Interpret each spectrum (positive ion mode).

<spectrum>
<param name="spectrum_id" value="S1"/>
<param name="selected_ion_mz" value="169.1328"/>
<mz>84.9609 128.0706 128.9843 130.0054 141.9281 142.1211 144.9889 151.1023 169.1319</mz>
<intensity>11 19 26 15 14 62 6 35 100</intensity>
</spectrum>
Ion formula probably C9H17N2O+. This ion alone may not settle the call. It comes off at 177 s.

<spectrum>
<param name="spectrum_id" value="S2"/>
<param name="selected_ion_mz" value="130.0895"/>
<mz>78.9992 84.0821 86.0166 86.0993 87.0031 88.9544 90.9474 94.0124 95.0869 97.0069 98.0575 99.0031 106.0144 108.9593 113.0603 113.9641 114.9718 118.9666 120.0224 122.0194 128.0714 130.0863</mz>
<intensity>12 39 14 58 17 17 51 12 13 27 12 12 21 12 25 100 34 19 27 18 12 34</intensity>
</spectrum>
Losses from the precursor: CO2 to 86.0993. Fragments with one fitting formula: 84.0821 C5H10N+. Possible markers: 84.0821 (lysine or pipecolate immonium). It comes off at 901 s.

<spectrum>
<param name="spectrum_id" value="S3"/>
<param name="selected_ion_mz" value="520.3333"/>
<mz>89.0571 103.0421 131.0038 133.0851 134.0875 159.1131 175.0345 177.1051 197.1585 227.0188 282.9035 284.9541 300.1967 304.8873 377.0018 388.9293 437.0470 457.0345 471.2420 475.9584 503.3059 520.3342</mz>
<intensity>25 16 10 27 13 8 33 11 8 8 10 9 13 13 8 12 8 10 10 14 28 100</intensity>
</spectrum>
Ion formula probably C22H50NO12+. A better scan would help confirm this. It comes off at 180 s.

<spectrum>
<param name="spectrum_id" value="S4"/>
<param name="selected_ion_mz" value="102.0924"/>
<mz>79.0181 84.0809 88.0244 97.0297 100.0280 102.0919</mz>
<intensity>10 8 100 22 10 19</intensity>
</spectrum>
Ion formula probably C5H12NO+. Possibly formed in the source. Some main peaks are unassigned, so the spectrum may be mixed. It comes off at 470 s.

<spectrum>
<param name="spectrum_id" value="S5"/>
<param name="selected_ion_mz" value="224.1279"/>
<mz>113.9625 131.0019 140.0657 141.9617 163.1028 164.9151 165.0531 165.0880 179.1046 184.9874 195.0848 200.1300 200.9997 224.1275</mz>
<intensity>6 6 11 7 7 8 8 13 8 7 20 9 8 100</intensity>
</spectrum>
Ion formula probably C12H18NO3+. This spectrum alone may not be enough to confirm it. It comes off at 228 s.

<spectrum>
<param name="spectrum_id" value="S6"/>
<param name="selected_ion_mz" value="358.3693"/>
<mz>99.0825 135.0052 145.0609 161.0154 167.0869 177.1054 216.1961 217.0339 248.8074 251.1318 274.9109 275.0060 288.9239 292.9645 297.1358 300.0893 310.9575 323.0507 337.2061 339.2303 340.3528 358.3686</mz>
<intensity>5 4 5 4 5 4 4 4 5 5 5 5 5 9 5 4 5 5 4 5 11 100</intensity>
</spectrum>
No annotation. It comes off at 510 s.

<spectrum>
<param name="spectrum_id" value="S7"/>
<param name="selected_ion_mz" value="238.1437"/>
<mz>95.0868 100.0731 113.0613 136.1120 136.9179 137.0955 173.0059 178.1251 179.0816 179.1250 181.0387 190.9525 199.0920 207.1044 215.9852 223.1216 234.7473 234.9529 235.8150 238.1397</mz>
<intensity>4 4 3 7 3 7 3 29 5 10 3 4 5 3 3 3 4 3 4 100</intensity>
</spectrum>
Fragments with one fitting formula: 113.0613 C6H9O2+, 95.0868 C7H11+. It comes off at 311 s.

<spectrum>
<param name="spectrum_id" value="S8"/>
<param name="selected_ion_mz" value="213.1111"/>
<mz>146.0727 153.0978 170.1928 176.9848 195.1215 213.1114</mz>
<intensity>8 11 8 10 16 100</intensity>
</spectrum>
Ion formula probably C9H18NaO4+. A better scan would help confirm this. It comes off at 763 s.

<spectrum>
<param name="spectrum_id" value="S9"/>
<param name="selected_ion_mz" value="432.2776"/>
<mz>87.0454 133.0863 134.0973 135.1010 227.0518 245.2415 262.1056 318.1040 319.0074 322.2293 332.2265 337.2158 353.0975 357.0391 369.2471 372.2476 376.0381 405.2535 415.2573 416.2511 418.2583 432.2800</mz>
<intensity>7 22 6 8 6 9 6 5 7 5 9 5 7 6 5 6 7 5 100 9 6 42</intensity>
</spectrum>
[M+NH4]+ of C18H38O10; best candidate, uncertain: Nonaethylene glycol, OCCOCCOCCOCCOCCOCCOCCOCCOCCO. A better scan would help confirm this. It comes off at 164 s.
Structure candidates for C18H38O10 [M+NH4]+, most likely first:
  Nonaethylene glycol, OCCOCCOCCOCCOCCOCCOCCOCCOCCO: 61%
  something else: 39%
Annotated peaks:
  87.0454 = C4H7O2+
  133.0863 = C6H13O3+
  135.1010 = C6H15O3+
  369.2471 = C17H37O8+
  415.2573 = C18H39O10+
  416.2511 = C17H38NO10+
  432.2800 = precursor

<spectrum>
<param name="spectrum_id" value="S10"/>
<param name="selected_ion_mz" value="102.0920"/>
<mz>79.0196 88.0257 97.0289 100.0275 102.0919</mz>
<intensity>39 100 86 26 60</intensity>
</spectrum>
Ion formula probably C5H12NO+. Possibly formed in the source. It comes off at 511 s.

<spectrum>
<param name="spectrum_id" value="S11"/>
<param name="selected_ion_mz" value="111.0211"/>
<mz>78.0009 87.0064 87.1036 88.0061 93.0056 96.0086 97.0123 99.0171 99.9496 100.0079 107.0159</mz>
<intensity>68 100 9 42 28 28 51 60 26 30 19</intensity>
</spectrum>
Fragments with one fitting formula: 96.0086 C4H2NO2+. It comes off at 579 s.

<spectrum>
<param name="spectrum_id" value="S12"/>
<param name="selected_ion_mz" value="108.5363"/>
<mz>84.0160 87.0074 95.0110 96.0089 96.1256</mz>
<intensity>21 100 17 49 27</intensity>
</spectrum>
No confident match or formula. It comes off at 345 s.

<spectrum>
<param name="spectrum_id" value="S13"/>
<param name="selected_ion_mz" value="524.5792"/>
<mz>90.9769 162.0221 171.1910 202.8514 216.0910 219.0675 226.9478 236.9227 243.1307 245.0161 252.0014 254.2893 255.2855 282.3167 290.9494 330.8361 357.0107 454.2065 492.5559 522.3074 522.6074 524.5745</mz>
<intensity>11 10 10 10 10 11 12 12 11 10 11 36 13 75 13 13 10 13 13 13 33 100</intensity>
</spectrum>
Losses from the precursor: CH4O to 492.5559. It comes off at 852 s.

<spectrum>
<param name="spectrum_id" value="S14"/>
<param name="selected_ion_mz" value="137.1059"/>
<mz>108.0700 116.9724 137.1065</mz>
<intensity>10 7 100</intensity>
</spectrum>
Ion formula probably C8H13N2+. A better scan would help confirm this. It comes off at 816 s.

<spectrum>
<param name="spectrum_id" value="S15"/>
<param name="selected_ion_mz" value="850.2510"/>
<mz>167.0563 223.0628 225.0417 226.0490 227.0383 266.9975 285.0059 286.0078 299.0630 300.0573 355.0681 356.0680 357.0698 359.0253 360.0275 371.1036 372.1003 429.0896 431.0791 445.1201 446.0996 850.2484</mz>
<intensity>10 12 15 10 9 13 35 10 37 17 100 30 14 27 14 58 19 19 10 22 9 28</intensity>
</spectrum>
Reads as siloxane background ion. It comes off at 810 s.

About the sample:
MS platform: maXis
Run details: run type: blank
Dataset: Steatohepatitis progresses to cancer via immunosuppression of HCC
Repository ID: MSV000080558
